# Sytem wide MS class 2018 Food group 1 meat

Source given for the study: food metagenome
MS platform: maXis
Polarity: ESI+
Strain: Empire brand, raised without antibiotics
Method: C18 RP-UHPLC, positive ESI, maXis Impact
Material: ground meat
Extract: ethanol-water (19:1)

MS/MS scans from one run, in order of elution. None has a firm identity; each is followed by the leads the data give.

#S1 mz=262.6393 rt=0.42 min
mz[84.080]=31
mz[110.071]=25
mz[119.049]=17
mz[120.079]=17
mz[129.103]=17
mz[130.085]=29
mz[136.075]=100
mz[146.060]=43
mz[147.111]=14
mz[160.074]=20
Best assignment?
No confident match or formula.

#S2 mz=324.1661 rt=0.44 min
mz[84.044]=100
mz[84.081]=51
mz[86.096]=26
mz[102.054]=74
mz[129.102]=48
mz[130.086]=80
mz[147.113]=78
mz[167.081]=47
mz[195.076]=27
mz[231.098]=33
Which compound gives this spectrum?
By mass alone: 102.054 C4H8NO2+, 86.096 C5H12N+, 84.081 C5H10N+. Commonly read as 86.096 (leucine or isoleucine immonium), 84.081 (lysine or pipecolate immonium), though other structures fit.

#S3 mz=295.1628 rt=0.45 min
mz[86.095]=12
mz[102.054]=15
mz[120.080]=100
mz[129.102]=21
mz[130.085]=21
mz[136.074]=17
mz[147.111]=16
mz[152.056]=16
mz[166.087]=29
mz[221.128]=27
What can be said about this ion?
Ion C15H23N2O4+, likely [M+H]+ of C15H22N2O4; structure open. Class: Carboxylic acids and derivatives. (p = 0.75).
Ranked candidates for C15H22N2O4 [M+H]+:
- 14% 2-(6-aminohexanoylamino)-3-(4-hydroxyphenyl)propanoic acid, NCCCCCC(=O)NC(Cc1ccc(O)cc1)C(=O)O
- 13% H-Leu-Tyr-OH, CC(C)CC(N)C(=O)NC(Cc1ccc(O)cc1)C(=O)O
- 4% Ile-Tyr, CCC(C)C(N)C(=O)NC(Cc1ccc(O)cc1)C(=O)O
- 69% other
Peaks:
- 86.095: C5H12N+
- 102.054: C4H8NO2+
- 120.080: C8H10N+
- 129.102: C6H13N2O+
- 130.085: C6H12NO2+
- 136.074: C8H10NO+
- 147.111: C6H15N2O2+
- 166.087: C9H12NO2+
- 221.128: C12H17N2O2+ (loss of C3H6O2)

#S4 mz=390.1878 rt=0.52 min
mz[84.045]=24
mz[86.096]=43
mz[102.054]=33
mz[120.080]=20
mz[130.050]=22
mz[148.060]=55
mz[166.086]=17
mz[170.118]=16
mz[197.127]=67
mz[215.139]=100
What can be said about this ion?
[M+H]+ of C16H27N3O8; a weak lead is Glu-Leu-Glu, CC(C)CC(NC(=O)C(N)CCC(=O)O)C(=O)NC(CCC(=O)O)C(=O)O or something close to it. Class: Polypeptides. (p = 0.61).
Ranked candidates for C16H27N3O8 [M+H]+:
- 61% Glu-Leu-Glu, CC(C)CC(NC(=O)C(N)CCC(=O)O)C(=O)NC(CCC(=O)O)C(=O)O
- 4% Glu-Ile-Glu, CCC(C)C(NC(=O)C(N)CCC(=O)O)C(=O)NC(CCC(=O)O)C(=O)O
- 35% other
Peaks:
- 84.045: C4H6NO+
- 86.096: C5H12N+
- 102.054: C4H8NO2+
- 120.080: C8H10N+
- 130.050: C5H8NO3+
- 148.060: C5H10NO4+
- 166.086: C9H12NO2+
- 170.118: C9H16NO2+
- 197.127: C10H17N2O2+
- 215.139: C10H19N2O3+

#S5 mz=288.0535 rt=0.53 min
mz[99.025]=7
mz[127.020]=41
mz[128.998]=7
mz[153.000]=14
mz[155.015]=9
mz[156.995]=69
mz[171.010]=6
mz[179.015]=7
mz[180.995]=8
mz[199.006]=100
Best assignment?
Tentative composition C11H14NO6S+. (p = 0.54).
Peaks:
- 99.025: C5H7S+
- 127.020: C6H7OS+
- 128.998: C5H5O2S+
- 153.000: C7H5O2S+
- 155.015: C7H7O2S+
- 156.995: C6H5O3S+
- 171.010: C7H7O3S+
- 179.015: C9H7O2S+
- 180.995: C8H5O3S+
- 199.006: C8H7O4S+ (loss of C3H7NO2)

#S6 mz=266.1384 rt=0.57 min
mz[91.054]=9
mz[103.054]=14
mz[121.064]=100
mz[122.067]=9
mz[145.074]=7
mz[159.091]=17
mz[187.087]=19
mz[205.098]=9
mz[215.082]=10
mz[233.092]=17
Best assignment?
Tentative composition C14H20NO4+. (p = 0.61).
Peaks:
- 91.054: C7H7+
- 103.054: C8H7+
- 121.064: C8H9O+

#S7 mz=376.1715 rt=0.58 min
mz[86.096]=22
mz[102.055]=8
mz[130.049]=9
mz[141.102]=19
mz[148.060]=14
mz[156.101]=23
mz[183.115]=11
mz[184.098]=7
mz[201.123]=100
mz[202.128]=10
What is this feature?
Ion C15H26N3O8+, likely [M+H]+ of C15H25N3O8; structure open. Class: Polypeptides. (p = 0.97).
Ranked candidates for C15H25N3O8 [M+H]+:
- 15% Asp-Ile-Glu, CCC(C)C(NC(=O)C(N)CC(=O)O)C(=O)NC(CCC(=O)O)C(=O)O
- 4% Asp-Leu-Glu, CC(C)CC(NC(=O)C(N)CC(=O)O)C(=O)NC(CCC(=O)O)C(=O)O
- 81% other
Peaks:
- 86.096: C5H12N+
- 102.055: C4H8NO2+
- 130.049: C5H8NO3+
- 141.102: C7H13N2O+
- 148.060: C5H10NO4+
- 156.101: C8H14NO2+
- 183.115: C14H15+
- 201.123: C9H17N2O3+

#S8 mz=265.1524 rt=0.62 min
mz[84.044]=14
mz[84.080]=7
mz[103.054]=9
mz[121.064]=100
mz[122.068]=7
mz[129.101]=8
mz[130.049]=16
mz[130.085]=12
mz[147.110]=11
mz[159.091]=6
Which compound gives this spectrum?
Candidate ion formulas, none certain: C14H21N2O3+ (score 0.14, explains 94%). By mass alone: 147.110 C6H15N2O2+, 103.054 C8H7+, 84.080 C5H10N+.

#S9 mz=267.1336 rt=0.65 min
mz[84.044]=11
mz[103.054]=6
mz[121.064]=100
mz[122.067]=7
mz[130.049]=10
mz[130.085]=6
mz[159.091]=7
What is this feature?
Ion C13H19N2O4+, likely [M+H]+ of C13H18N2O4; structure open. Class: Carboxylic acids and derivatives. (p = 0.83).
Ranked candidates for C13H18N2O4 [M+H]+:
- 9% gamma-glutamyltyramine, NC(CCC(=O)NCCc1ccc(O)cc1)C(=O)O
- 9% NC(=O)CCC(NCCc1ccc(O)cc1)C(=O)O
- 82% other
Peaks:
- 84.044: C4H6NO+
- 103.054: C8H7+
- 121.064: C8H9O+
- 130.049: C5H8NO3+
- 130.085: C6H12NO2+
- 159.091: C10H11N2+

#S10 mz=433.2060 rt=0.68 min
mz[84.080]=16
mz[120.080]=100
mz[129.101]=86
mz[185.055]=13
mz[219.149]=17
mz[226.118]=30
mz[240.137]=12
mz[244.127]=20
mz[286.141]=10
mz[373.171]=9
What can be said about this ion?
By mass alone: 120.080 C8H10N+, 84.080 C5H10N+. Commonly read as 120.080 (phenylalanine immonium), 84.080 (lysine or pipecolate immonium), though other structures fit.

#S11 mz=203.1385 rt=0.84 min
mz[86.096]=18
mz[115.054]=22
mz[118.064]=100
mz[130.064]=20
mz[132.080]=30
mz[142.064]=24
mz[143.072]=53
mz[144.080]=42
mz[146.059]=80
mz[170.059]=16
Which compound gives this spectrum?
[M+H]+ of C9H18N2O3; a weak lead is Ala-Leu, CC(C)CC(NC(=O)C(C)N)C(=O)O or something close to it. Much of the strong signal is not assigned to this ion.

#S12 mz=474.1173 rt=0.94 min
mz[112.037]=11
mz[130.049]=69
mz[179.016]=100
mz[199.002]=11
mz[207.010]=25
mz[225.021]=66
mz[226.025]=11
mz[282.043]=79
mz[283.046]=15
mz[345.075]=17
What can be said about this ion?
Candidate ion formulas, none certain: C18H24N3O10S+ (score 0.09, explains 100%). Neutral losses: C5H7NO3 to 345.075.

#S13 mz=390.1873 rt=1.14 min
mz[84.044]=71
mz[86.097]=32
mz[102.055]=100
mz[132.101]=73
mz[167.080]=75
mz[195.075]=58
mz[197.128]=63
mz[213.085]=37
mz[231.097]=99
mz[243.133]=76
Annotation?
[M+H]+ of C16H27N3O8; a weak lead is Glu-Glu-Ile, CCC(C)C(NC(=O)C(CCC(=O)O)NC(=O)C(N)CCC(=O)O)C(=O)O or something close to it. (p = 0.52).
Ranked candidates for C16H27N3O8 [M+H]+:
- 30% Glu-Glu-Leu, CC(C)CC(NC(=O)C(CCC(=O)O)NC(=O)C(N)CCC(=O)O)C(=O)O
- 8% Glu-Glu-Ile, CCC(C)C(NC(=O)C(CCC(=O)O)NC(=O)C(N)CCC(=O)O)C(=O)O
- 62% other
Peaks:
- 84.044: C4H6NO+
- 86.097: C5H12N+
- 102.055: C4H8NO2+
- 132.101: C6H14NO2+
- 167.080: C8H11N2O2+
- 195.075: C9H11N2O3+
- 197.128: C10H17N2O2+
- 213.085: C9H13N2O4+
- 231.097: C9H15N2O5+
- 243.133: C11H19N2O4+

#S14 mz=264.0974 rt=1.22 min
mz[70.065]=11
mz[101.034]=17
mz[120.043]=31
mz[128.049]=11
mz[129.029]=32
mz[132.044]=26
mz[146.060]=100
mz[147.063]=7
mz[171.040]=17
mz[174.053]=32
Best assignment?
Tentative composition C12H14N3O4+. (p = 0.89).
Peaks:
- 70.065: C4H8N+
- 101.034: C3H5N2O2+
- 120.043: C7H6NO+
- 128.049: C9H6N+
- 129.029: C4H5N2O3+
- 132.044: C8H6NO+
- 146.060: C9H8NO+
- 171.040: C6H7N2O4+ (loss of C6H7N)
- 174.053: C10H8NO2+ (loss of C2H6N2O2)

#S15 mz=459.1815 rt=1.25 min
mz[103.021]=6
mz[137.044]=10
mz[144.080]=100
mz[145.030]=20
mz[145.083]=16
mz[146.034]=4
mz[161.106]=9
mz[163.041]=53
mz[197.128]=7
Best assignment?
Not annotated.

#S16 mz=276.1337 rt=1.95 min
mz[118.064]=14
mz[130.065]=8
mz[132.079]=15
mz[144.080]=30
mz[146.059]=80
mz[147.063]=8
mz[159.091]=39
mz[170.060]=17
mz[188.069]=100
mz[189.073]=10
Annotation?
[M+H]+ of C14H17N3O3; probably Alanyl-tryptophan, CC(N)C(=O)NC(Cc1c[nH]c2ccccc12)C(=O)O or a near isomer. Class: Carboxylic acids and derivatives. (p = 0.71).
Ranked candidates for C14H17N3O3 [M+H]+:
- 71% Alanyl-tryptophan, CC(N)C(=O)NC(Cc1c[nH]c2ccccc12)C(=O)O
- 29% other
Peaks:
- 118.064: C8H8N+
- 130.065: C9H8N+
- 132.079: C9H10N+
- 144.080: C10H10N+
- 146.059: C9H8NO+
- 159.091: C10H11N2+
- 170.060: C11H8NO+
- 188.069: C11H10NO2+ (loss of C3H8N2O)

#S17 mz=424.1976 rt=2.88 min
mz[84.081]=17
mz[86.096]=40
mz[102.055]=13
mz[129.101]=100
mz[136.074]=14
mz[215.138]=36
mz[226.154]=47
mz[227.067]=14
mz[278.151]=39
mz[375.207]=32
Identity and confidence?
By mass alone: 102.055 C4H8NO2+, 86.096 C5H12N+, 84.081 C5H10N+. Commonly read as 86.096 (leucine or isoleucine immonium), 84.081 (lysine or pipecolate immonium), though other structures fit.

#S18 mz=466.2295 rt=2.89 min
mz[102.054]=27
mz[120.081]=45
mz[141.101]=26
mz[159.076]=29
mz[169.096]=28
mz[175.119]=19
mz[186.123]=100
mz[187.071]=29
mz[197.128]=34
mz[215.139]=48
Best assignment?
Ion C21H32N5O7+, likely [M+H]+ of C21H31N5O7; structure open. Class: Polypeptides. This scan alone may not settle the call. (p = 0.92).
Ranked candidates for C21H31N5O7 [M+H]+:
- 19% CC(C)C(NC(=O)C(N)CC(N)=O)C(=O)NC(Cc1ccccc1)C(=O)NC(CO)C(=O)O (in silico)
- 81% other
Peaks:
- 102.054: C4H8NO2+
- 120.081: C8H10N+
- 141.101: C7H13N2O+
- 159.076: C6H11N2O3+
- 169.096: C8H13N2O2+
- 175.119: C6H15N4O2+
- 186.123: C8H16N3O2+
- 187.071: C7H11N2O4+
- 197.128: C10H17N2O2+
- 215.139: C10H19N2O3+

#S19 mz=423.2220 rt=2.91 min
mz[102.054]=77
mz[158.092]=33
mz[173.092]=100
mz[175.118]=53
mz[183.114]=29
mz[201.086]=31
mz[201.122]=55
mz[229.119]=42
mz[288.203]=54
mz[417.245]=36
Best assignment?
Tentative composition C20H31N4O6+. This spectrum alone may not be enough to confirm it. (p = 0.67).
Peaks:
- 102.054: C4H8NO2+
- 158.092: C6H12N3O2+
- 173.092: C7H13N2O3+
- 175.118: C6H15N4O2+
- 183.114: C9H15N2O2+
- 201.086: C8H13N2O4+
- 201.122: C9H17N2O3+
- 229.119: C10H17N2O4+

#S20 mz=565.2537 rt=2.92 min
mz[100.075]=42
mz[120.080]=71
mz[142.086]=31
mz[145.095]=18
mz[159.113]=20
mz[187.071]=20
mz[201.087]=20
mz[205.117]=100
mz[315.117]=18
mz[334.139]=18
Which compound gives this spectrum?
Candidate ion formulas, none certain: C31H37N2O8+ (score 0.10, explains 93%).

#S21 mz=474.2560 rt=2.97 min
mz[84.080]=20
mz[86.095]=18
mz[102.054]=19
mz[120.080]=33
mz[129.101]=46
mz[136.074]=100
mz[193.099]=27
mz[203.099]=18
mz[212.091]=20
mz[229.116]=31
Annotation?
By mass alone: 102.054 C4H8NO2+, 86.095 C5H12N+, 84.080 C5H10N+. Commonly read as 86.095 (leucine or isoleucine immonium), 84.080 (lysine or pipecolate immonium), though other structures fit.

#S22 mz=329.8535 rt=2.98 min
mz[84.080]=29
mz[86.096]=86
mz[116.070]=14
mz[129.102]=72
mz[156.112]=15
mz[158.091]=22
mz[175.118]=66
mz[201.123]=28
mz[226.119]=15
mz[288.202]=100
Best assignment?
By mass alone: 116.070 C5H10NO2+, 86.096 C5H12N+, 84.080 C5H10N+. Commonly read as 86.096 (leucine or isoleucine immonium), 84.080 (lysine or pipecolate immonium), though other structures fit.

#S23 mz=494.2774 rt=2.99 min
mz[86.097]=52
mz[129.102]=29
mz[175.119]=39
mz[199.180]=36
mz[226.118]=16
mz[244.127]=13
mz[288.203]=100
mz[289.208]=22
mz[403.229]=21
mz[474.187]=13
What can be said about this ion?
By mass alone: 86.097 C5H12N+. Commonly read as 86.097 (leucine or isoleucine immonium), though other structures fit.

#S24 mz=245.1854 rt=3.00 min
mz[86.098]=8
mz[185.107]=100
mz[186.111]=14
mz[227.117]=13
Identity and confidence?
Tentative composition C12H25N2O3+. Much of the strong signal is not assigned to this ion.

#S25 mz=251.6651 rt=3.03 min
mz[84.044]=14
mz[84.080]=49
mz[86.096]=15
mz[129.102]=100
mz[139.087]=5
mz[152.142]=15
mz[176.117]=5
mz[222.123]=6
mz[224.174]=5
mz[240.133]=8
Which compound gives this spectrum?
Unknown.

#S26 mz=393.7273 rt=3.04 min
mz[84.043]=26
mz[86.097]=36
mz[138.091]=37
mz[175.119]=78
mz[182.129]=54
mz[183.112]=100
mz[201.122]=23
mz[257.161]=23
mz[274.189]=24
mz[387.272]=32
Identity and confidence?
By mass alone: 86.097 C5H12N+. Commonly read as 86.097 (leucine or isoleucine immonium), though other structures fit.

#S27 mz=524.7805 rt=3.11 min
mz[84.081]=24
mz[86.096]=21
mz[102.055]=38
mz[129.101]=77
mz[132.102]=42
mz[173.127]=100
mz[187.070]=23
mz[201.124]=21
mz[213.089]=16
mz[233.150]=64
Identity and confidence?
By mass alone: 102.055 C4H8NO2+, 86.096 C5H12N+, 84.081 C5H10N+. Commonly read as 86.096 (leucine or isoleucine immonium), 84.081 (lysine or pipecolate immonium), though other structures fit.

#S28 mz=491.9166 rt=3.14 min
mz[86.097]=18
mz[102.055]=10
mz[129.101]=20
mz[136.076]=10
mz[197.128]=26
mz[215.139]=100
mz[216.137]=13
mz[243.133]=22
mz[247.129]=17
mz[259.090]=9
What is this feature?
By mass alone: 102.055 C4H8NO2+, 86.097 C5H12N+. Commonly read as 86.097 (leucine or isoleucine immonium), though other structures fit.

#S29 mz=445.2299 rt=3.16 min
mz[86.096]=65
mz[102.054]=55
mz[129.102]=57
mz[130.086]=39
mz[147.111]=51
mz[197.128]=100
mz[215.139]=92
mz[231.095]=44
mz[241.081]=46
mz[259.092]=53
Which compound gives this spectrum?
By mass alone: 102.054 C4H8NO2+, 86.096 C5H12N+. Commonly read as 86.096 (leucine or isoleucine immonium), though other structures fit.

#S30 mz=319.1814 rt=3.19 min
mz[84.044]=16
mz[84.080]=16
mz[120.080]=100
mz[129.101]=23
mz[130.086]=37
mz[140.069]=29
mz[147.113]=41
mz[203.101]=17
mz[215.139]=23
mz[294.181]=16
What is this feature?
By mass alone: 84.080 C5H10N+. Commonly read as 84.080 (lysine or pipecolate immonium), though other structures fit.

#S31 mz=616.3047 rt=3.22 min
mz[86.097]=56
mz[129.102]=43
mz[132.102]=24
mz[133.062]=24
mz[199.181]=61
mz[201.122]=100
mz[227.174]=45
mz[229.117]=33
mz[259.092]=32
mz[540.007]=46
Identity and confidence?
By mass alone: 86.097 C5H12N+. Commonly read as 86.097 (leucine or isoleucine immonium), though other structures fit.

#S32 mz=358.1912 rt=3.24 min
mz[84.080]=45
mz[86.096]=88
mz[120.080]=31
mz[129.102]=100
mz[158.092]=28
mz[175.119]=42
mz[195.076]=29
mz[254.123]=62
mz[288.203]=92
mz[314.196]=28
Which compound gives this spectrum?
By mass alone: 86.096 C5H12N+, 84.080 C5H10N+. Commonly read as 86.096 (leucine or isoleucine immonium), 84.080 (lysine or pipecolate immonium), though other structures fit.

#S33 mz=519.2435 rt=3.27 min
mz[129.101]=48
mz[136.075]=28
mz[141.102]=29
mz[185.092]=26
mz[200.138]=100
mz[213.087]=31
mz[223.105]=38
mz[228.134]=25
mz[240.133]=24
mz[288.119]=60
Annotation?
No confident match or formula.

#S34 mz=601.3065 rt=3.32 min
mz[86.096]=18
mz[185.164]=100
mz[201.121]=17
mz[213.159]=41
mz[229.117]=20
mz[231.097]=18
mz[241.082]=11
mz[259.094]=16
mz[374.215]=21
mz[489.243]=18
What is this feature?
By mass alone: 86.096 C5H12N+. Commonly read as 86.096 (leucine or isoleucine immonium), though other structures fit.
